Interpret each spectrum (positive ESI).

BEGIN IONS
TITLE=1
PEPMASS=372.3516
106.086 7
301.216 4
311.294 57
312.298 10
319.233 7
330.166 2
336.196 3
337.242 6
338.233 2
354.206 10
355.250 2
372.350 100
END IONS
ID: Fragments with one fitting formula: 106.086 C4H12NO2+. Ranked ion formulas (unconfirmed): C22H46NO3+ 0.20. RT 22.4 min.

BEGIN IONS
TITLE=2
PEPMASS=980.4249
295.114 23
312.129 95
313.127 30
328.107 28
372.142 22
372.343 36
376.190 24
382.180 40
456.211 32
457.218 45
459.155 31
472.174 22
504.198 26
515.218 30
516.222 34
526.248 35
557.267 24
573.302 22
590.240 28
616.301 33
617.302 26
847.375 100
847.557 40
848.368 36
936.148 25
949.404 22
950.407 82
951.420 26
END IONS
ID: Precursor loses CH2O to 950.407. RT 22.4 min.

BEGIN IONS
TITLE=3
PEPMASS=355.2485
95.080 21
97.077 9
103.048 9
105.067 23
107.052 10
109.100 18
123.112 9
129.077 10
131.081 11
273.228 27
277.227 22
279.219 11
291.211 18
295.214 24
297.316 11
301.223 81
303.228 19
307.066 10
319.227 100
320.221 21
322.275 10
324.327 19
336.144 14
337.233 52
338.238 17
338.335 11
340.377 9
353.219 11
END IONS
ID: Ion formula C20H35O5+; adduct and structure open. Much of the strong signal is not assigned to this ion. RT 22.4 min.

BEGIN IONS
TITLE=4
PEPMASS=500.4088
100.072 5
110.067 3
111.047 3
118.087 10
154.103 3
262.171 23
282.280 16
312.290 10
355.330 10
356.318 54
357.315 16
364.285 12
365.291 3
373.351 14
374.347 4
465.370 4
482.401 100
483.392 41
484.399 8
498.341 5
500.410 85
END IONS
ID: Precursor loses H2O to 482.401. Fragments with one fitting formula: 118.087 C5H12NO2+. RT 22.2 min.

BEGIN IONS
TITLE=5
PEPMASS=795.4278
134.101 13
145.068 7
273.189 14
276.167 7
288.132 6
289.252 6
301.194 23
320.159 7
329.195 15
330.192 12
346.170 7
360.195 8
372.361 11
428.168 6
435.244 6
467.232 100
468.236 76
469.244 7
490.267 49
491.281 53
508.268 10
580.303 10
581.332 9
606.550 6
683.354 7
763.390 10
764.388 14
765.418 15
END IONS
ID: Precursor loses CH2O to 765.418, CH5N to 764.388. RT 22.6 min.

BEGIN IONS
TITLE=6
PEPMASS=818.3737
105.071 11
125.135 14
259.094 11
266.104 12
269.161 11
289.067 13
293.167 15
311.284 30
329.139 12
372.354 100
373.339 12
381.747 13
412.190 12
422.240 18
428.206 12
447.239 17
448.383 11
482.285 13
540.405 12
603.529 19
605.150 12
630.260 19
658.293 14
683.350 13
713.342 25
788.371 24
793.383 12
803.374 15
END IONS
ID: Unassigned. RT 22.5 min.

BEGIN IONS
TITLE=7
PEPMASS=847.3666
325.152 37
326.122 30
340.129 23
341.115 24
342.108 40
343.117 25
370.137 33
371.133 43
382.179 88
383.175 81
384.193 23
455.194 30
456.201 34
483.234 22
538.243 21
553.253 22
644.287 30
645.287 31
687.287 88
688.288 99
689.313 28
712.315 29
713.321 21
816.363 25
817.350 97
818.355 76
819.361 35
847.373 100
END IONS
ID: Precursor loses CH2O to 817.350, C8H13NO5 to 644.287. RT 22.2 min.

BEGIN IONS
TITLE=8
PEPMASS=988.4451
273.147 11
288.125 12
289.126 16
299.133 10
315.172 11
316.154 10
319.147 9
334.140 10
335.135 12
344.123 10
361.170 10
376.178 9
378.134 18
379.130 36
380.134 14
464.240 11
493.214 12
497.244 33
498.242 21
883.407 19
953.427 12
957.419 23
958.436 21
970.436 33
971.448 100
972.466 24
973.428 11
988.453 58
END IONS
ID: Precursor loses H2O to 970.436, CH2O to 958.436. RT 22.4 min.

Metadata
Species: Micromonospora aurantiaca
Instrument: micrOTOF-Q II
Preparation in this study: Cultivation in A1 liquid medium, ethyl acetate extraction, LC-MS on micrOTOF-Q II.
Material: culture extract
Medium: A1 liquid medium
Extract: ethyl acetate
Project: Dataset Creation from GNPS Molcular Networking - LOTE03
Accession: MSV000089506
